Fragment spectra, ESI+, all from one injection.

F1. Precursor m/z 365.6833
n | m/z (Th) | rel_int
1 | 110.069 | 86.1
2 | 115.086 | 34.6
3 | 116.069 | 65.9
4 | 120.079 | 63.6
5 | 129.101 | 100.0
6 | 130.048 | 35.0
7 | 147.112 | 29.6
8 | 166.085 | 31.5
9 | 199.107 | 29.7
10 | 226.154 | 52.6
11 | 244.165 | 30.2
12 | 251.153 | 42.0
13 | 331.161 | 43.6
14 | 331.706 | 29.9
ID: Low-mass fragments fit 116.069 C5H10NO2+, 115.086 C5H11N2O+. No confident formula. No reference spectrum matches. Retention 260 s.

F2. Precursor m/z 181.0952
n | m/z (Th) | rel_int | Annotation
1 | 97.074 | 5.1 | C5H9N2+ (C4H4O2 lost)
2 | 97.966 | 25.9 | 
3 | 98.058 | 5.8 | C5H8NO+ (C4H5NO lost)
4 | 103.051 | 8.2 | C3H7N2O2+ (C6H6 lost)
5 | 114.054 | 5.1 | C5H8NO2+ (C4H5N lost)
6 | 115.053 | 7.8 | 
7 | 125.069 | 100.0 | C6H9N2O+ (C3H4O lost)
8 | 126.967 | 5.4 | 
9 | 132.041 | 5.7 | 
10 | 133.064 | 5.8 | 
11 | 140.104 | 7.4 | 
12 | 153.102 | 9.3 | C8H13N2O+ (CO lost)
13 | 158.062 | 5.2 | 
14 | 181.096 | 88.6 | C9H13N2O2+ precursor
ID: Best ion formula, uncertain: C9H13N2O2+. A better scan would help confirm this. (p = 0.75). Retention 200 s.

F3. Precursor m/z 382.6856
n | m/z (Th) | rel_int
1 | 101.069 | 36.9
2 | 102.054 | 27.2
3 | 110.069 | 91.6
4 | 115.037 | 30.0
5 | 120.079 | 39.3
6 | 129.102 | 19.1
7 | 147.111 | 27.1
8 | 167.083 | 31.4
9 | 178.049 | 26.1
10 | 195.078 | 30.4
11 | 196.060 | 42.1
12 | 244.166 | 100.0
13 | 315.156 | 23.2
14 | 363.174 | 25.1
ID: Low-mass fragments fit 102.054 C4H8NO2+, 101.069 C4H9N2O+. No confident formula. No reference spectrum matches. Retention 214 s.

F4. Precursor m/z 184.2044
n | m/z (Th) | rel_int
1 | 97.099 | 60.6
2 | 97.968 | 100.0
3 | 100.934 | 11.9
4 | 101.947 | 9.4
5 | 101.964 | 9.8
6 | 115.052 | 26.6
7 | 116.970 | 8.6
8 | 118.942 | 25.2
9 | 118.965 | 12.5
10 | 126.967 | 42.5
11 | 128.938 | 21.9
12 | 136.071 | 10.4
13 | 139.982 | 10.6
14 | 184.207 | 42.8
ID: Low-mass fragments fit 97.099 C7H13+. No confident formula. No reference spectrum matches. Retention 465 s.

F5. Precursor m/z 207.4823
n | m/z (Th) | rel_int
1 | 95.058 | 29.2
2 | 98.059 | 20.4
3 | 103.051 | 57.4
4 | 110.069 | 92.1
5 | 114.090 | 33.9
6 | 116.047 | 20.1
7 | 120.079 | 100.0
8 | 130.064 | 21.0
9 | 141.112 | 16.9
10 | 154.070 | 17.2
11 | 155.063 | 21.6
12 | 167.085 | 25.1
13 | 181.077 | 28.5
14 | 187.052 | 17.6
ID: No confident formula. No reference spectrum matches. Retention 227 s.

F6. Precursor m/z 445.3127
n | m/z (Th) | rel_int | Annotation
1 | 99.089 | 35.0 | C5H11N2+
2 | 100.073 | 9.7 | 
3 | 110.069 | 10.2 | C5H8N3+
4 | 128.105 | 15.1 | C7H14NO+
5 | 129.101 | 11.1 | C6H13N2O+
6 | 142.096 | 11.6 | C6H12N3O+
7 | 212.175 | 11.0 | C11H22N3O+
8 | 245.129 | 8.4 | 
9 | 367.270 | 23.3 | C19H35N4O3+ (CH6N2O2 lost)
10 | 409.292 | 51.9 | C20H37N6O3+ (2 H2O lost)
11 | 410.293 | 11.6 | 
12 | 427.302 | 100.0 | C20H39N6O4+ (H2O lost)
13 | 428.306 | 22.2 | 
14 | 445.312 | 27.4 | C20H41N6O5+ precursor
ID: Best ion formula, uncertain: C20H41N6O5+. This ion alone may not settle the call. (p = 0.90). Retention 279 s.

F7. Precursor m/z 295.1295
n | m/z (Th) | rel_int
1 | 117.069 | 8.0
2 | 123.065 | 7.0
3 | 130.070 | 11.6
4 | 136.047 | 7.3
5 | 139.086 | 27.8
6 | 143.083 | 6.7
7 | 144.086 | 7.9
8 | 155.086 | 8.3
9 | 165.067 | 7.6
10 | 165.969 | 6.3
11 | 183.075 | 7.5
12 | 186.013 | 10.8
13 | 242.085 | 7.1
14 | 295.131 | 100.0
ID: The ion is C17H20NaO3+. This ion alone may not settle the call. Retention 442 s.

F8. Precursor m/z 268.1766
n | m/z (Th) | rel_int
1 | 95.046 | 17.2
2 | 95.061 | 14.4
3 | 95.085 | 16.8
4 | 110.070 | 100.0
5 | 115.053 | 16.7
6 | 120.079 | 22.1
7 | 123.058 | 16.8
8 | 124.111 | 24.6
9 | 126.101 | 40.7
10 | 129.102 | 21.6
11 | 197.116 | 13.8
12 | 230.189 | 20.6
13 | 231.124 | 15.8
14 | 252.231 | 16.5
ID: Low-mass fragments fit 95.085 C7H11+, 95.061 C5H7N2+. Formula candidates: C12H22N5O2+ 0.16. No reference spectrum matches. Retention 203 s.

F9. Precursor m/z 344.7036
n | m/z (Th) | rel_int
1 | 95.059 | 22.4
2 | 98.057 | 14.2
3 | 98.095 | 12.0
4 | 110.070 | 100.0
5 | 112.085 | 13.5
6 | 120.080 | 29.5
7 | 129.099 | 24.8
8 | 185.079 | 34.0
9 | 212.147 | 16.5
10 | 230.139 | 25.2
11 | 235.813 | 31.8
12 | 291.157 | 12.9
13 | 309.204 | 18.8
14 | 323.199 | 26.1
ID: Low-mass fragments fit 98.095 C6H12N+. No confident formula. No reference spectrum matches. Retention 220 s.

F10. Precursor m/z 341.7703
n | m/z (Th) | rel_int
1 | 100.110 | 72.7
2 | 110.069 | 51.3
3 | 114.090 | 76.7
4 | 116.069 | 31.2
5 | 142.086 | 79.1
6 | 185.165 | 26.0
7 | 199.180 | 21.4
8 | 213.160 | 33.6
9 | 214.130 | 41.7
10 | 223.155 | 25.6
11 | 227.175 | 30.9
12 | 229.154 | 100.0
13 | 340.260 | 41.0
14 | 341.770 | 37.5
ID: Low-mass fragments fit 116.069 C5H10NO2+, 100.110 C6H14N+. No confident formula. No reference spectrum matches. Retention 307 s.

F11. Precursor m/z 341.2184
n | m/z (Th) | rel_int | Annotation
1 | 95.058 | 13.7 | C5H7N2+
2 | 110.069 | 100.0 | C5H8N3+
3 | 115.050 | 12.5 | C4H7N2O2+
4 | 120.078 | 35.7 | C8H10N+
5 | 129.101 | 61.7 | C6H13N2O+
6 | 130.085 | 15.8 | C6H12NO2+
7 | 143.117 | 11.9 | C7H15N2O+ (C9H14N2O3 lost)
8 | 147.113 | 24.4 | C6H15N2O2+ (C10H14N2O2 lost)
9 | 169.133 | 17.3 | C9H17N2O+ (C7H12N2O3 lost)
10 | 180.075 | 11.7 | C8H10N3O2+ (C8H19NO2 lost)
11 | 197.126 | 12.9 | C10H17N2O2+ (C6H12N2O2 lost)
12 | 226.154 | 15.8 | C11H20N3O2+ (C5H9NO2 lost)
13 | 244.128 | 24.3 | 
14 | 244.165 | 32.0 | C11H22N3O3+ (C5H7NO lost)
ID: Tentatively prolylprolyllysine, NCCCCC(NC(=O)C1CCCN1C(=O)C1CCCN1)C(=O)O or a related isomer (C16H28N4O4, [M+H]+). A better scan would help confirm this. (p = 0.60). Retention 212 s.
Possible structures for C16H28N4O4 [M+H]+ (probability): prolylprolyllysine, NCCCCC(NC(=O)C1CCCN1C(=O)C1CCCN1)C(=O)O 0.07; Pro-Lys-Pro, NCCCCC(NC(=O)C1CCCN1)C(=O)N1CCCC1C(=O)O 0.06; other 0.87

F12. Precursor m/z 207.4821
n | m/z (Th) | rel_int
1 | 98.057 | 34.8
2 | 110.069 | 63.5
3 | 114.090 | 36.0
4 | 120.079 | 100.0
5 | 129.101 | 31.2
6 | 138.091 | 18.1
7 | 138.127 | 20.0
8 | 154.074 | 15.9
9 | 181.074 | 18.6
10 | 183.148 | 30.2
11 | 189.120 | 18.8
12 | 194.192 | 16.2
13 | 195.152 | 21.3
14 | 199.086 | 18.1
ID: No confident formula. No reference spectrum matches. Retention 230 s.

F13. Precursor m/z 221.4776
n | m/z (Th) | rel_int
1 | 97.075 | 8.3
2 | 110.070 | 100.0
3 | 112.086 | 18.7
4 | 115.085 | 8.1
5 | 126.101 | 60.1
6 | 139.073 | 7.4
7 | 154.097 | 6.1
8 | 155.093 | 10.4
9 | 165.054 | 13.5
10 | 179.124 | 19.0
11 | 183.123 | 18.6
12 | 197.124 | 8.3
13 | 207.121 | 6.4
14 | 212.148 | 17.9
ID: No confident formula. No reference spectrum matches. Retention 215 s.

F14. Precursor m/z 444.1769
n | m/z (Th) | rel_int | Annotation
1 | 98.095 | 9.4 | C6H12N+
2 | 115.085 | 8.5 | C5H11N2O+
3 | 115.122 | 9.4 | C6H15N2+
4 | 137.022 | 91.8 | C7H5O3+
5 | 138.025 | 6.7 | 
6 | 172.144 | 16.1 | 
7 | 192.065 | 18.4 | C10H10NO3+
8 | 208.096 | 14.6 | C11H14NO3+
9 | 225.123 | 27.5 | 
10 | 251.139 | 10.6 | 
11 | 291.134 | 9.3 | 
12 | 308.160 | 100.0 | 
13 | 309.163 | 16.9 | 
14 | 444.176 | 78.2 | C22H26N3O7+ precursor
ID: Likely Photobactin, CC1OC(c2cccc(O)c2O)=NC1C(=O)NCCCCNC(=O)c1cccc(O)c1O (C22H25N3O7, [M+H]+). Likely class: Benzene and substituted derivatives. (p = 0.76). Retention 402 s.
Possible structures for C22H25N3O7 [M+H]+ (probability): Photobactin, CC1OC(c2cccc(O)c2O)=NC1C(=O)NCCCCNC(=O)c1cccc(O)c1O 0.76; other 0.24

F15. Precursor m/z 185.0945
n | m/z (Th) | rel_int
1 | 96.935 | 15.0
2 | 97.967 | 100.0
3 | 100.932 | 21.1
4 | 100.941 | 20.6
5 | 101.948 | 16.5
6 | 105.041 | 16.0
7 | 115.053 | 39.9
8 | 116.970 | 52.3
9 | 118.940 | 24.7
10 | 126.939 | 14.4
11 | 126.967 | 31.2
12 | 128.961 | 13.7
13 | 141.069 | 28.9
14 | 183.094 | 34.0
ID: Best ion formula, uncertain: C13H13O+. A better scan would help confirm this. Much of the strong signal is not assigned to this ion. Retention 448 s.

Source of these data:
Source: Photorhabdus
Instrument: impact
Preparation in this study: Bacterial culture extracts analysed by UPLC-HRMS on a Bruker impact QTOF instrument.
Study: Xenorhabdus Photorhabdus GoetheUni
Repository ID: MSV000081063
